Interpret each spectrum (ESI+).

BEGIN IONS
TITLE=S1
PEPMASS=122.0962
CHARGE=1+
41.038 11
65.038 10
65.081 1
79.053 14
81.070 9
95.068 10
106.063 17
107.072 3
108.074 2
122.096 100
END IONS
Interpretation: Composition C8H12N+; not identified further. It comes off at 1008 s.
Peaks:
  122.096 precursor
  107.072 C7H9N+•
  81.070 C6H9+ (C2H3N lost)
  79.053 C6H7+ (C2H5N lost)
  65.038 C5H5+ (C3H7N lost)
  41.038 C3H5+ (C5H7N lost)

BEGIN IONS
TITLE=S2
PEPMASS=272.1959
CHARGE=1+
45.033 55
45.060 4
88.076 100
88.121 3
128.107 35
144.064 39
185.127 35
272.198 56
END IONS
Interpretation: Best ion formula, uncertain: C13H26N3O3+. A better scan would help confirm this. It comes off at 1009 s.
Peaks:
  272.198 precursor
  128.107 C7H14NO+ (C6H12N2O2 lost)
  88.076 C4H10NO+ (C9H16N2O2 lost)
  45.033 C2H5O+

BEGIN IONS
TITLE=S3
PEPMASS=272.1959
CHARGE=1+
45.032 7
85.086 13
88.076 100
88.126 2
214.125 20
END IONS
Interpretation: Best ion formula, uncertain: C13H26N3O3+. A better scan would help confirm this. It comes off at 1009 s.
Peaks:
  88.076 C4H10NO+ (C9H16N2O2 lost)

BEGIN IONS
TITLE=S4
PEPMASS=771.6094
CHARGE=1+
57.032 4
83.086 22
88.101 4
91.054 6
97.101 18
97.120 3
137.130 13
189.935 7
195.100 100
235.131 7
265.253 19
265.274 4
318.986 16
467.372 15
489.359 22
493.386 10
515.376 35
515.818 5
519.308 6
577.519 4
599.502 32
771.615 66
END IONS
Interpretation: Low-mass fragments fit 97.101 C7H13+, 91.054 C7H7+, 83.086 C6H11+. It comes off at 1010 s.

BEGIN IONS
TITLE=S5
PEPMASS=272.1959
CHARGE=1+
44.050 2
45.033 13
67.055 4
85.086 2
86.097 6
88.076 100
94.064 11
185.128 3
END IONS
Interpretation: Best ion formula, uncertain: C13H26N3O3+. A better scan would help confirm this. It comes off at 1015 s.
Peaks:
  88.076 C4H10NO+ (C9H16N2O2 lost)
  86.097 C5H12N+ (C8H14N2O3 lost)
  45.033 C2H5O+

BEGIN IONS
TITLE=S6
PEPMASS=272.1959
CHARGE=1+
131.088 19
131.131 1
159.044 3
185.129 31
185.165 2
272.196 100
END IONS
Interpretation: Best ion formula, uncertain: C13H26N3O3+. A better scan would help confirm this. It comes off at 1017 s.
Peaks:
  272.196 precursor
  185.165 C10H21N2O+ (C3H5NO2 lost)
  185.129 C9H17N2O2+ (C4H9NO lost)

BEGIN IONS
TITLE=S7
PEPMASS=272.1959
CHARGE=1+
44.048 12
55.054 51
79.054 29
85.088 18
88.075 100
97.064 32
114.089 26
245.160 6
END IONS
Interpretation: Best ion formula, uncertain: C13H26N3O3+. A better scan would help confirm this. It comes off at 1018 s.
Peaks:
  97.064 C6H9O+ (C7H17N3O2 lost)
  88.075 C4H10NO+ (C9H16N2O2 lost)
  79.054 C6H7+ (C7H19N3O3 lost)
  55.054 C4H7+
  44.048 C2H6N+

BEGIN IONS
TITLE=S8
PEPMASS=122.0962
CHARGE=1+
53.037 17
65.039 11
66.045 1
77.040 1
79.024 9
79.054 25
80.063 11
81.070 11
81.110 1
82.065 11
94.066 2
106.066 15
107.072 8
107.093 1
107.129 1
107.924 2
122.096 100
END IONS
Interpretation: Composition C8H12N+; not identified further. A better scan would help confirm this. It comes off at 1019 s.
Peaks:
  122.096 precursor
  107.072 C7H9N+•
  106.066 C7H8N+ (CH4 lost)
  82.065 C5H8N+ (C3H4 lost)
  81.070 C6H9+ (C2H3N lost)
  79.054 C6H7+ (C2H5N lost)
  65.039 C5H5+ (C3H7N lost)

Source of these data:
Source: Aspergillus section Flavi
Instrument: Agilent Quadrupole Time-of-Flight LC/MS
Extract: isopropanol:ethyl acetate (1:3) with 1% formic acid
Medium: Czapek yeast agar (CYA)
Time: 7 days
Material: agar culture plugs
Title: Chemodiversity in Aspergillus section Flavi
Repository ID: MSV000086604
